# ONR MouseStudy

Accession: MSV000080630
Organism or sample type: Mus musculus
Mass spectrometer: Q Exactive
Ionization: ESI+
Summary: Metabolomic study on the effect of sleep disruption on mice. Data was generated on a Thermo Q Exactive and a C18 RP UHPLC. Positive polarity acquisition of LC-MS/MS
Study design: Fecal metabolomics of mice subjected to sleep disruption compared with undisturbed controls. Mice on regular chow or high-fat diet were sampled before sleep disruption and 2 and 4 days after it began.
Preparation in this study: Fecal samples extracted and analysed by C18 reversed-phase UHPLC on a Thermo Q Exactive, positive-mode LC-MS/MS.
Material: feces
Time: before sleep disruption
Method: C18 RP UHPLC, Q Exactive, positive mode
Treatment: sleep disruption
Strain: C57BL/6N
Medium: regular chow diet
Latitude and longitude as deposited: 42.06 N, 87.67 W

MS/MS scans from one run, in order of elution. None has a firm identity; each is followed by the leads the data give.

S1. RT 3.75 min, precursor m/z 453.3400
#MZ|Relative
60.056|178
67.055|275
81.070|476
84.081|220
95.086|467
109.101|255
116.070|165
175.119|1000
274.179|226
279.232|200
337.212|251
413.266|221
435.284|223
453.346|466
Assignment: Small ions: 116.070 C5H10NO2+, 109.101 C8H13+, 95.086 C7H11+, 84.081 C5H10N+, 81.070 C6H9+, 67.055 C5H7+. Commonly read as 84.081 (lysine or pipecolate immonium), though other structures fit. Formula: undetermined. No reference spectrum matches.

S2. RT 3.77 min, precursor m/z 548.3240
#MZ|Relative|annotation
67.055|115|C5H7+
81.070|195|C6H9+
95.086|154|C7H11+
107.086|112|C8H11+
109.101|262|C8H13+
121.101|143|
133.101|117|
145.101|136|C11H13+
379.299|279|
397.310|1000|
398.314|316|
415.321|660|C24H47O3S+
416.325|227|
468.369|411|C27H50NO5+ (loss of SO3)
Assignment: Ion formula probably C27H50NO8S+. Confidence 0.64.

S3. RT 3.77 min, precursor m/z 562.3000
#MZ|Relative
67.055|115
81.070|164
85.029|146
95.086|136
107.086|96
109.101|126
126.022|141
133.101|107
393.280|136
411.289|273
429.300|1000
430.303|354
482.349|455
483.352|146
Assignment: Ion formula probably C27H48NO9S+.

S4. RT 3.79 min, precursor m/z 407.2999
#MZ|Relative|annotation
67.055|250|C5H7+
71.086|158|C5H11+
81.070|441|C6H9+
95.086|419|C7H11+
99.080|206|C6H11O+
109.101|218|C8H13+
123.117|179|C9H15+
137.132|131|C10H17+
147.117|166|C11H15+
243.211|112|C18H27+
261.221|160|C18H29O+
279.231|1000|C18H31O2+
280.235|233|
297.242|139|C18H33O3+
Assignment: Ion C21H43O7+, likely [M+H]+ of C21H42O7; structure open. Class: Fatty Acyls. Confidence 0.76.

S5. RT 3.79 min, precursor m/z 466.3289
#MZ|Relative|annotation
81.070|40|C6H9+
83.060|49|C4H7N2+
84.081|33|C5H10N+
95.060|122|C5H7N2+
95.085|39|C7H11+
109.101|32|C8H13+
110.071|768|C5H8N3+
112.087|64|C5H10N3+
121.101|33|
156.077|320|C6H10N3O2+
420.323|179|C24H42N3O3+ (loss of CH2O2)
421.325|63|
466.328|1000|precursor
Assignment: Ion formula probably C25H44N3O5+. Confidence 0.53.
Structure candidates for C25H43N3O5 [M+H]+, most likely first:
O=C(O)CCCCCCCCCCCCCCCCCC(=O)NC(Cc1cnc[nH]1)C(=O)O (in silico) 0.10
other 0.90

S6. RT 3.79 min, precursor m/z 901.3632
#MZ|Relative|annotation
70.065|1000|C4H8N+
72.081|83|C4H10N+
84.081|94|C5H10N+
86.097|824|C5H12N+
130.087|76|C6H12NO2+
136.076|84|C8H10NO+
183.149|655|C10H19N2O+
187.145|72|
211.144|124|C11H19N2O2+
215.139|71|C10H19N2O3+
217.137|141|
312.189|73|C13H27N3NaO4+
429.283|137|
541.217|69|
Assignment: Ion C48H54N4NaO12+, likely [M+Na]+ of C48H54N4O12; structure open. This ion alone may not settle the call. Confidence 0.83.

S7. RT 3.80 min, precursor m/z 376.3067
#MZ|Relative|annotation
71.086|707|C5H11+
81.070|900|C6H9+
93.070|607|C7H9+
95.086|1000|C7H11+
99.080|944|C6H11O+
109.101|630|C8H13+
121.101|531|
123.080|594|C8H11O+
125.096|643|C8H13O+
126.022|604|
151.112|550|C10H15O+
277.216|853|C18H29O2+ (loss of C2H13NO3)
291.194|915|
305.210|516|
Assignment: Ion formula probably C20H42NO5+. A better scan would help confirm this. Confidence 0.85.

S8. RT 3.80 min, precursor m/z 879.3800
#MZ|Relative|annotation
72.081|78|C4H10N+
145.028|208|C9H5O2+
177.055|1000|C10H9O3+
178.058|83|
265.154|122|C14H21N2O3+
291.133|59|C15H19N2O4+
308.067|57|C16H10N3O4+
325.106|124|
351.086|168|
422.159|45|
439.187|167|C24H27N2O6+
440.187|41|
703.333|56|
Assignment: Ion C48H55N4O12+, likely [M+H]+ of C48H54N4O12; structure open. Confidence 0.88.

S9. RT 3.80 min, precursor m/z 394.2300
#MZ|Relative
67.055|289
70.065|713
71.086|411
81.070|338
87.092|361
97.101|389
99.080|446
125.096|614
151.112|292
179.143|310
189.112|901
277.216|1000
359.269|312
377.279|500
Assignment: Small ions: 97.101 C7H13+, 87.092 C4H11N2+, 81.070 C6H9+, 71.086 C5H11+, 70.065 C4H8N+, 67.055 C5H7+. Commonly read as 70.065 (proline immonium), though other structures fit. Formula: undetermined. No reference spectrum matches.

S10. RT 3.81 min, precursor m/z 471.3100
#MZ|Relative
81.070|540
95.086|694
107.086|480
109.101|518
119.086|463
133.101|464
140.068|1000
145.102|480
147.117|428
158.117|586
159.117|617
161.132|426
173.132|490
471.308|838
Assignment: Small ions: 173.132 C13H17+, 161.132 C12H17+, 159.117 C12H15+, 147.117 C11H15+, 145.102 C11H13+, 119.086 C9H11+, 109.101 C8H13+, 107.086 C8H11+, 95.086 C7H11+, 81.070 C6H9+. Formula: undetermined. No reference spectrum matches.

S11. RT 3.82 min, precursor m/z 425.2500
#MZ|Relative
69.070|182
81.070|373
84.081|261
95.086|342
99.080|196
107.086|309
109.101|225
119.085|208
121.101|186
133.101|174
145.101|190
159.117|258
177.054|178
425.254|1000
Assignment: Small ions: 159.117 C12H15+, 145.101 C11H13+, 119.085 C9H11+, 109.101 C8H13+, 107.086 C8H11+, 95.086 C7H11+, 84.081 C5H10N+, 81.070 C6H9+, 69.070 C5H9+. Commonly read as 84.081 (lysine or pipecolate immonium), though other structures fit. Formula: undetermined. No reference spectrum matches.

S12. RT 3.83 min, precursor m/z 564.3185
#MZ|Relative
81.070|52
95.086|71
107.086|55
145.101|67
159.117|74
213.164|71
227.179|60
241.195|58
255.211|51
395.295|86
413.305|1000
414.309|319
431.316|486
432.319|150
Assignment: Ion C27H50NO9S+, likely [M+NH4]+ of C27H46O9S; structure open.

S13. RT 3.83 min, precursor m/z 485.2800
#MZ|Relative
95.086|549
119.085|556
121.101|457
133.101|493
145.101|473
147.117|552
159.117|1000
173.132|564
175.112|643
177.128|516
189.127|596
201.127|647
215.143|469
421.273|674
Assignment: Small ions: 173.132 C13H17+, 159.117 C12H15+, 147.117 C11H15+, 145.101 C11H13+, 119.085 C9H11+, 95.086 C7H11+. Tentative formulas, best first: C31H37N2O3+ (score 0.44, explains 100%); C29H42O4P+ (score 0.29, explains 100%). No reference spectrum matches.

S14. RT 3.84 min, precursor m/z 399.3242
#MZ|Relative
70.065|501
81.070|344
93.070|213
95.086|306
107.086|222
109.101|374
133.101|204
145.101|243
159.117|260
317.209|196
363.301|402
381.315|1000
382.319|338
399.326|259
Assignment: Neutral losses: H2O to 381.315. Small ions: 159.117 C12H15+, 145.101 C11H13+, 109.101 C8H13+, 107.086 C8H11+, 95.086 C7H11+, 93.070 C7H9+, 81.070 C6H9+, 70.065 C4H8N+. Commonly read as 70.065 (proline immonium), though other structures fit. Formula: undetermined. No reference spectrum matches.

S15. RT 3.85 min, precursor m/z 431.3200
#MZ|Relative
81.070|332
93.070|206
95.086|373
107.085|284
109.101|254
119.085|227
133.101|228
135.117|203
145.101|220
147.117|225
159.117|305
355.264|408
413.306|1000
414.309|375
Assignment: Small ions: 159.117 C12H15+, 147.117 C11H15+, 145.101 C11H13+, 135.117 C10H15+, 119.085 C9H11+, 109.101 C8H13+, 107.085 C8H11+, 95.086 C7H11+, 93.070 C7H9+, 81.070 C6H9+. Formula: undetermined. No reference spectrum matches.

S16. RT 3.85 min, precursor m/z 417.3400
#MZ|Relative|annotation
81.070|686|C6H9+
93.070|484|C7H9+
95.086|730|C7H11+
97.101|420|C7H13+
107.086|747|C8H11+
109.101|653|C8H13+
119.085|417|C9H11+
125.096|477|C8H13O+
147.117|440|C11H15+
159.117|589|C12H15+
230.121|904|
381.316|836|C27H41O+ (loss of 2 H2O)
399.326|1000|C27H43O2+ (loss of H2O)
417.338|411|precursor
Assignment: Ion C27H45O3+, likely [M+H-2H2O]+ of C27H48O5; structure open. Class: Steroids and steroid derivatives. Confidence 0.84.
Structure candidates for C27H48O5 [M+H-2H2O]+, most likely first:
CC(CO)CC(O)CC(C)C1CCC2C3C(O)CC4CC(O)CCC4(C)C3CC(O)C12C 0.06
Latimerol, CC(CCCC(CO)CO)C1CCC2C3C(O)CC4CC(O)CCC4(C)C3CC(O)C12C 0.05
5beta-Bufol, CC(CCCC(C)(O)CO)C1CCC2C3C(O)CC4CC(O)CCC4(C)C3CC(O)C12C 0.04
other 0.85

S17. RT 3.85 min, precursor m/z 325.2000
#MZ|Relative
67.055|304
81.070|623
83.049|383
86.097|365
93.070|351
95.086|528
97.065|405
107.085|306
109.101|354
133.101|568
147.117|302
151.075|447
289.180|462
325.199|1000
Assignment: Neutral losses: 2 H2O to 289.180. Small ions: 147.117 C11H15+, 109.101 C8H13+, 107.085 C8H11+, 95.086 C7H11+, 93.070 C7H9+, 86.097 C5H12N+, 81.070 C6H9+, 67.055 C5H7+. Commonly read as 86.097 (leucine or isoleucine immonium), though other structures fit. Formula: undetermined. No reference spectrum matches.

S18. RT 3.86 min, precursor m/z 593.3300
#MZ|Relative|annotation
81.070|69|C6H9+
95.085|42|C7H11+
109.101|47|C8H13+
110.071|57|C5H8N3+
140.068|49|
180.102|123|C10H14NO2+
285.159|45|C17H21N2O2+
299.117|69|C20H15N2O+
343.165|444|C19H23N2O4+
344.172|1000|C19H24N2O4+•
345.175|182|
468.246|87|C26H34N3O5+
469.256|65|C28H37O6+
593.331|305|precursor
Assignment: Ion formula probably C33H45N4O6+. Class: Tetrapyrroles and derivatives. Confidence 0.86.
Structure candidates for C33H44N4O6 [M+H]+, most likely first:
CCC1=C(C)C(Cc2[nH]c(C=C3N=C(CC4NC(=O)C(C)C4CC)C(C)=C3CCC(=O)O)c(CCC(=O)O)c2C)NC1=O (in silico) 0.16
other 0.84

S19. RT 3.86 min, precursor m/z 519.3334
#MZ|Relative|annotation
81.070|709|C6H9+
93.070|594|C7H9+
95.086|1000|C7H11+
107.085|764|C8H11+
119.086|729|C9H11+
121.101|742|
131.085|562|C10H11+
133.101|680|
145.101|748|C11H13+
147.117|710|C11H15+
159.117|744|C12H15+
161.132|550|C12H17+
173.132|750|C13H17+
175.148|793|C13H19+
Assignment: Ion C30H47O7+, likely [M+H]+ of C30H46O7; structure open. Confidence 0.75.

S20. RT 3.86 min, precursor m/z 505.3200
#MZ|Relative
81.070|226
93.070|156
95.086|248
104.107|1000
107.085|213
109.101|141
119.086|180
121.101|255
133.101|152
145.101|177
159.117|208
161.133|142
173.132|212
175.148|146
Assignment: Small ions: 173.132 C13H17+, 161.133 C12H17+, 159.117 C12H15+, 145.101 C11H13+, 119.086 C9H11+, 109.101 C8H13+, 107.085 C8H11+, 104.107 C5H14NO+, 95.086 C7H11+, 93.070 C7H9+, 81.070 C6H9+. Commonly read as 104.107 (choline), though other structures fit. Formula: undetermined. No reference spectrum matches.

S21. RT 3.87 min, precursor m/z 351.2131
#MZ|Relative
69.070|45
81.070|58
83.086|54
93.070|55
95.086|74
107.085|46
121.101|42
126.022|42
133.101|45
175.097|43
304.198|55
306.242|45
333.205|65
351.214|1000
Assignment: Small ions: 107.085 C8H11+, 95.086 C7H11+, 93.070 C7H9+, 83.086 C6H11+, 81.070 C6H9+, 69.070 C5H9+. Formula: undetermined. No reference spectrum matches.

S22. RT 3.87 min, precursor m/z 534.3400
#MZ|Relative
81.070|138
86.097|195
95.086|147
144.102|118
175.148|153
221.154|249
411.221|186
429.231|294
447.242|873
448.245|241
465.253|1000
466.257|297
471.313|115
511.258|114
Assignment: Small ions: 95.086 C7H11+, 86.097 C5H12N+, 81.070 C6H9+. Commonly read as 86.097 (leucine or isoleucine immonium), though other structures fit. Formula: undetermined. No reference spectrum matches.

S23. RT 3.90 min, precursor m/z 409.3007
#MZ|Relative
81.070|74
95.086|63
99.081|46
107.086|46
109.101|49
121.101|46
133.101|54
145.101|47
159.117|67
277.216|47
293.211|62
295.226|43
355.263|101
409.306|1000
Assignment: Small ions: 159.117 C12H15+, 145.101 C11H13+, 109.101 C8H13+, 107.086 C8H11+, 95.086 C7H11+, 81.070 C6H9+. Formula: undetermined. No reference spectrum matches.

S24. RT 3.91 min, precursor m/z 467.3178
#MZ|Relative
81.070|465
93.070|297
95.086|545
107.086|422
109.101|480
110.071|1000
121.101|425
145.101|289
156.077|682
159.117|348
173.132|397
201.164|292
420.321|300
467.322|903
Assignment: Small ions: 173.132 C13H17+, 159.117 C12H15+, 145.101 C11H13+, 109.101 C8H13+, 107.086 C8H11+, 95.086 C7H11+, 93.070 C7H9+, 81.070 C6H9+. Formula: undetermined. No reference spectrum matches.

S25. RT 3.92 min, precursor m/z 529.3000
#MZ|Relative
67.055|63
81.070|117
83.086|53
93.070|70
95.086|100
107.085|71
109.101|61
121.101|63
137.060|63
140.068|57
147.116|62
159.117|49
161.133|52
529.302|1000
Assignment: Small ions: 161.133 C12H17+, 159.117 C12H15+, 147.116 C11H15+, 109.101 C8H13+, 107.085 C8H11+, 95.086 C7H11+, 93.070 C7H9+, 83.086 C6H11+, 81.070 C6H9+, 67.055 C5H7+. Formula: undetermined. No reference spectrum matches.

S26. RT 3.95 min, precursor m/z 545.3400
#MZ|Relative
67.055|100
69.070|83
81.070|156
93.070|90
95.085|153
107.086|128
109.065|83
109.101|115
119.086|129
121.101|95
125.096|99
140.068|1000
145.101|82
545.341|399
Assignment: Small ions: 145.101 C11H13+, 119.086 C9H11+, 109.101 C8H13+, 107.086 C8H11+, 95.085 C7H11+, 93.070 C7H9+, 81.070 C6H9+, 69.070 C5H9+, 67.055 C5H7+. Formula: undetermined. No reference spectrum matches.

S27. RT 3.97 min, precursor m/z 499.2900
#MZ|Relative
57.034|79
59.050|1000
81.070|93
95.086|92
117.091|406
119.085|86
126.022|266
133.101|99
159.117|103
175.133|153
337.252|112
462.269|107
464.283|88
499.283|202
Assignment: Likely Taurocholic acid, CC(CCC(=O)NCCS(=O)(=O)O)C1CCC2C3C(O)CC4CC(O)CCC4(C)C3CC(O)C12C or a close isomer (C26H45NO7S, [M+H-H2O]+). Class: Steroids and steroid derivatives. What was isolated is the M+1 isotope of that ion. Confidence 0.86.

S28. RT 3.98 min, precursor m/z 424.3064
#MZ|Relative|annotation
95.086|89|C7H11+
227.143|84|C16H19O+
235.148|119|
245.154|166|
253.159|152|
271.169|257|
317.226|187|
335.237|480|C24H31O+ (loss of H11NO4)
336.240|122|
353.248|1000|C24H33O2+ (loss of H9NO3)
354.251|270|
371.258|402|C24H35O3+ (loss of 2 H2O + NH3)
372.261|120|
389.269|234|C24H37O4+ (loss of H2O + NH3)
Assignment: Likely 7-Ketodeoxycholic acid, CC(CCC(=O)O)C1CCC2C3C(=O)CC4CC(O)CCC4(C)C3CC(O)C12C or a close isomer (C24H38O5, [M+NH4]+). Class: Steroids and steroid derivatives. Confidence 0.82.
Structure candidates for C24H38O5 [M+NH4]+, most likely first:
7-Ketodeoxycholic acid, CC(CCC(=O)O)C1CCC2C3C(=O)CC4CC(O)CCC4(C)C3CC(O)C12C 0.46
other 0.54

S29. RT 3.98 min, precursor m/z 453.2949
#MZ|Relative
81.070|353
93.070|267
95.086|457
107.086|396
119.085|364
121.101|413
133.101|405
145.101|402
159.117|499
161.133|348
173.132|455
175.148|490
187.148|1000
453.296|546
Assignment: Small ions: 173.132 C13H17+, 161.133 C12H17+, 159.117 C12H15+, 145.101 C11H13+, 119.085 C9H11+, 107.086 C8H11+, 95.086 C7H11+, 93.070 C7H9+, 81.070 C6H9+. Tentative formulas, best first: C24H41N2O6+ (score 0.21, explains 100%). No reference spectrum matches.
